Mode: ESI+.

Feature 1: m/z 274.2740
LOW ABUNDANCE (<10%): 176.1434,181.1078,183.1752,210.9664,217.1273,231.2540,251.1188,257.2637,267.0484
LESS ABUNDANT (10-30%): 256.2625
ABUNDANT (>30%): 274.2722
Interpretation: Tentative composition C16H36NO2+. Retention 5.3 min.

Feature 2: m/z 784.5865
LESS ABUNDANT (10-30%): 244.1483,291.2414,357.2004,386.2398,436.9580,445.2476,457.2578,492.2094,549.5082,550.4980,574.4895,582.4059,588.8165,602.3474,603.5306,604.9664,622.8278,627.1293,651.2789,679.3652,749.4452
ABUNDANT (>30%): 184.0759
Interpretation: Tentative composition C44H83NO8P+. Retention 7.0 min.

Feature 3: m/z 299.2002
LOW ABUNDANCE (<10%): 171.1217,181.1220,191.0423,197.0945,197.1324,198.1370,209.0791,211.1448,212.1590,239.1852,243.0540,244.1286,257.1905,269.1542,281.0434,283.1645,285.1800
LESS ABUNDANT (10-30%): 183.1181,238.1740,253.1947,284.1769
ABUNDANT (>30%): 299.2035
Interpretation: Neutral losses: C2H2O to 257.1905, CH2O2 to 253.1947. No formula scored well. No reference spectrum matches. Retention 5.5 min.

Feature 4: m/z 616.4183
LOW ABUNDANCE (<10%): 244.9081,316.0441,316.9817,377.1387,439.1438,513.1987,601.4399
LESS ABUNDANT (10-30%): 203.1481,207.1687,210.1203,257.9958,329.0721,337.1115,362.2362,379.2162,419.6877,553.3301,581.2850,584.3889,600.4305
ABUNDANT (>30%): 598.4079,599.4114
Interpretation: Tentative composition C34H59NNaO7+. Retention 6.5 min.

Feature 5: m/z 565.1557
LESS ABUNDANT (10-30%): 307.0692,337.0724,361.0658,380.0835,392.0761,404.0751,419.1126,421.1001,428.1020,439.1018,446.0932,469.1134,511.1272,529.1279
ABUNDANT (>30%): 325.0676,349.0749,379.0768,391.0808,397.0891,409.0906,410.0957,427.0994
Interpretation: Composition C26H29O14+; not identified further. Retention 3.0 min.

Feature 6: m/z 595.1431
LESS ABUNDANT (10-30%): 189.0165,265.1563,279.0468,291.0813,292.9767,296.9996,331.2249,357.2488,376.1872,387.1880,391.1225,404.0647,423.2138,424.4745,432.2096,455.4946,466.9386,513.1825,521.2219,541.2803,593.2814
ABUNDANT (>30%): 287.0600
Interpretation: Composition C30H27O13+; not identified further. A better scan would help confirm this. Much of the strong signal is not assigned to this ion. Retention 4.1 min.

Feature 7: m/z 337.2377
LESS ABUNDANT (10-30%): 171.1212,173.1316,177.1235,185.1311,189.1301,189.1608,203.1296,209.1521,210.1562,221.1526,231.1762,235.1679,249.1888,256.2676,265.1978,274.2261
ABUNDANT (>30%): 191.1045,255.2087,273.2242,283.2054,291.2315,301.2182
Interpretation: Composition C20H33O4+; not identified further. Much of the strong signal is not assigned to this ion. Retention 6.0 min.

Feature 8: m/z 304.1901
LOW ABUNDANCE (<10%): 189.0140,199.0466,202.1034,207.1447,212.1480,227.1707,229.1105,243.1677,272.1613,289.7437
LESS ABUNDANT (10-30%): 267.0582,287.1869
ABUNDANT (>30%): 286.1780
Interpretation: Tentative composition C18H26NO3+. A better scan would help confirm this. Retention 3.4 min.

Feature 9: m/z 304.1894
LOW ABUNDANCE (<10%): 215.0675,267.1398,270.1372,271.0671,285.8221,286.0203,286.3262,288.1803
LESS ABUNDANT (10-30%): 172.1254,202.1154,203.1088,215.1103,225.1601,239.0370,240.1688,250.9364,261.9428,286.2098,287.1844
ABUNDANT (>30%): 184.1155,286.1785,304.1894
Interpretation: Tentative composition C18H26NO3+. A better scan would help confirm this. Much of the strong signal is not assigned to this ion. Retention 3.4 min.

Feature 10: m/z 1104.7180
LOW ABUNDANCE (<10%): 225.2228,265.2516 [C18H33O+],302.2115 [C19H28NO2+],321.0768 [C19H13O5+],328.2303,377.1603 [C20H25O7+],413.0527,481.3707,587.2181,594.5354,677.2094,684.6373,700.6651,879.4616,932.4359,1008.4966,1022.4970,1029.3202
LESS ABUNDANT (10-30%): 523.4651,551.4998
ABUNDANT (>30%): 682.6353 [C42H84NO5+],683.6302
Interpretation: Tentative composition C54H107NO19P+. A better scan would help confirm this. Retention 7.3 min.
Chance of each structure for C54H106NO19P [M+H]+: MIPC-D (C24), CCCCCCCCCCCCCCCCCCCCCC(O)C(O)C(=O)NC(COP(=O)(O)OC1C(O)C(O)C(O)C(O)C1OC1OC(CO)C(O)C(O)C1O)C(O)C(O)CCCCCCCCCCCCCC, p=0.13 | other, p=0.87

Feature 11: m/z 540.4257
LOW ABUNDANCE (<10%): 249.1573,285.9312,292.1582,305.1254,312.1796 [C16H26NO5+],314.2162,314.8151,325.2126,336.2291,340.0624,387.9958,426.1975,429.2601,444.9637,447.3138,458.3513,540.4287 [C31H58NO6+ (precursor)]
LESS ABUNDANT (10-30%): 283.2625 [C18H35O2+],284.2632,341.3171,366.3354 [C23H44NO2+ (loss of C8H14O4)]
ABUNDANT (>30%): 340.3192 [C21H42NO2+]
Interpretation: Tentative composition C31H58NO6+. Retention 7.5 min.

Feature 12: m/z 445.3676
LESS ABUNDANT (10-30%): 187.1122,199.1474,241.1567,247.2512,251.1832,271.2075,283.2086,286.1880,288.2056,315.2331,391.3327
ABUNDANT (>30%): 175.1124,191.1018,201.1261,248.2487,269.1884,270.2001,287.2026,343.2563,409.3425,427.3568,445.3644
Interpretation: Tentative composition C29H49O3+. Retention 7.2 min.

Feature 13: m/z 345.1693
LOW ABUNDANCE (<10%): 171.0916,185.0947,187.1101,215.1150,226.1380,237.1136,254.0051,281.1608,285.1558,296.1909,315.0843,331.2050,339.0168,342.2299
LESS ABUNDANT (10-30%): 203.1070 [C13H15O2+ (loss of C7H10O3)],218.0915,229.0861 [C14H13O3+ (loss of C6H12O2)],253.1618,299.1599,313.1784
ABUNDANT (>30%): 217.0865 [C13H13O3+ (loss of C7H12O2)],243.1025 [C15H15O3+ (loss of C5H10O2)]
Interpretation: Composition C20H25O5+; not identified further. A better scan would help confirm this. Retention 4.9 min.

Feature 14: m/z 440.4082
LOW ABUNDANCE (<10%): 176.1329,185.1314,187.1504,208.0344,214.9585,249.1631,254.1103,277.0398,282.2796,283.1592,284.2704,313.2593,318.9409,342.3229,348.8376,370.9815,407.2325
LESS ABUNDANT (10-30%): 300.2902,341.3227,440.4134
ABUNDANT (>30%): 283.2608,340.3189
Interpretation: Composition C27H54NO3+; not identified further. A better scan would help confirm this. Retention 7.4 min.

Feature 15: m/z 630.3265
LOW ABUNDANCE (<10%): 191.0690,194.0900,196.1056,216.0704 [C5H14NO8+],237.1652,267.1085 [C10H19O8+],295.1995,296.0590,345.1491 [C23H21O3+],387.1514,389.1559,414.1586,437.2288,457.2051 [C22H33O10+ (loss of C12H15N)],624.1306
LESS ABUNDANT (10-30%): 167.0699 [C9H11O3+],192.0762,192.0941 [C15H12+•],193.0845,221.1169 [C13H17O3+],222.1233
ABUNDANT (>30%): 195.1020 [C11H15O3+]
Interpretation: C34H48NO10+; most likely C34H44O10 as [M+NH4]+. No structure assigned. A better scan would help confirm this. Retention 7.2 min.

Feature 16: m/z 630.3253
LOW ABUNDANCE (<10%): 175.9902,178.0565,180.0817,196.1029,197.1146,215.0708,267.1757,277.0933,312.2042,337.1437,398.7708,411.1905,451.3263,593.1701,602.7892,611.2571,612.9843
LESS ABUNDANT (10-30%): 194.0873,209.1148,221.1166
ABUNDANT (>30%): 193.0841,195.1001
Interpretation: Tentative composition C34H48NO10+. A better scan would help confirm this. Retention 7.1 min.

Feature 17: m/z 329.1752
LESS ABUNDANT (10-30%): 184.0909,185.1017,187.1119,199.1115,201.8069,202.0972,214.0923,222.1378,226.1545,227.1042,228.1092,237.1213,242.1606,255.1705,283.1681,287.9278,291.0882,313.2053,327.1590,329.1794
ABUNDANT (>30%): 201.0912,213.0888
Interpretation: C20H25O4+; most likely C20H24O4 as [M+H]+. No structure assigned. Much of the strong signal is not assigned to this ion. Retention 4.2 min.

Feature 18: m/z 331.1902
LOW ABUNDANCE (<10%): 183.1157,185.0962 [C13H13O+ (loss of C7H14O3)],188.0831,197.0987,209.1335,211.1120 [C15H15O+ (loss of C5H12O3)],216.1105,227.1448,229.1230 [C15H17O2+ (loss of C5H10O2)],249.1645 [C19H21+ (loss of CH6O4)],252.1518,267.1394,285.1883,295.1697 [C20H23O2+ (loss of 2 H2O)]
LESS ABUNDANT (10-30%): 204.1108,215.1061 [C14H15O2+ (loss of C6H12O2)],239.1450,267.1745 [C19H23O+ (loss of CH2O2 + H2O)],285.1461,313.1817,331.1906 [C20H27O4+ (precursor)]
ABUNDANT (>30%): 203.1072 [C13H15O2+ (loss of C7H12O2)]
Interpretation: [M+H]+ of C20H26O4; probably 15-Hydroxy-7-oxodehydroabietic acid, CC(C)(O)c1ccc2c(c1)C(=O)CC1C(C)(C(=O)O)CCCC21C or a near isomer. Class: Prenol lipids. Retention 4.9 min.
Chance of each structure for C20H26O4 [M+H]+: 15-Hydroxy-7-oxodehydroabietic acid, CC(C)(O)c1ccc2c(c1)C(=O)CC1C(C)(C(=O)O)CCCC21C, p=0.28 | other, p=0.72

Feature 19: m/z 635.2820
LOW ABUNDANCE (<10%): 195.1011 [C11H15O3+],216.0726,217.0799,218.0898,232.1171,247.2030 [C15H28NaO+],248.2023,273.2194 [C17H30NaO+],410.1707,414.1545,428.1751,442.1888,447.1917,516.2690,618.9435
LESS ABUNDANT (10-30%): 205.0497 [C11H9O4+],215.0665,411.1805 [C24H27O6+],427.1720 [C22H28NaO7+]
ABUNDANT (>30%): 189.0522 [C9H10NaO3+],441.1893,635.2841 [C34H44NaO10+ (precursor)]
Interpretation: C34H44NaO10+; most likely C34H44O10 as [M+Na]+. No structure assigned. A better scan would help confirm this. Retention 7.1 min.

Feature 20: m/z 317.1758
LOW ABUNDANCE (<10%): 167.0819,171.0668,195.1050,209.1302,211.1132,216.1158,227.1477,229.1230 [C15H17O2+ (loss of C4H8O2)],229.1487,251.1765,252.1832,254.1577,269.1472,270.1441,271.2175,277.9864,317.1750 [C19H25O4+ (precursor)]
LESS ABUNDANT (10-30%): 190.0883,201.0891,215.1034,271.1761
ABUNDANT (>30%): 189.0917 [C12H13O2+ (loss of C7H12O2)]
Interpretation: Composition C19H25O4+; not identified further. A better scan would help confirm this. Retention 4.6 min.

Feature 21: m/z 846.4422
LOW ABUNDANCE (<10%): 282.1418,296.1244,300.1050,417.2242,438.1933
LESS ABUNDANT (10-30%): 416.2156,808.0018
ABUNDANT (>30%): 281.1388 [C15H21O5+],415.2117 [C24H31O6+],437.1934 [C26H29O6+]
Interpretation: Tentative composition C48H64NO12+. This ion alone may not settle the call. Retention 5.8 min.

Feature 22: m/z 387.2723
LOW ABUNDANCE (<10%): 197.1367,207.1400,212.9961,219.1339,224.1364,279.1260,291.0461,311.2037,352.2079,367.0647,369.1655
LESS ABUNDANT (10-30%): 178.1178,206.1319
ABUNDANT (>30%): 205.1312 [C10H18N2NaO+ (loss of C10H18N2O)]
Interpretation: Tentative composition C20H36N4NaO2+. A better scan would help confirm this. Retention 3.6 min.

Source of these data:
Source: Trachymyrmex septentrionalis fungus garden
Instrument: maXis
Method: C18 reversed phase, ESI, maXis Q-TOF
Material: fungus garden
Extract: dichloromethane/methanol
Title: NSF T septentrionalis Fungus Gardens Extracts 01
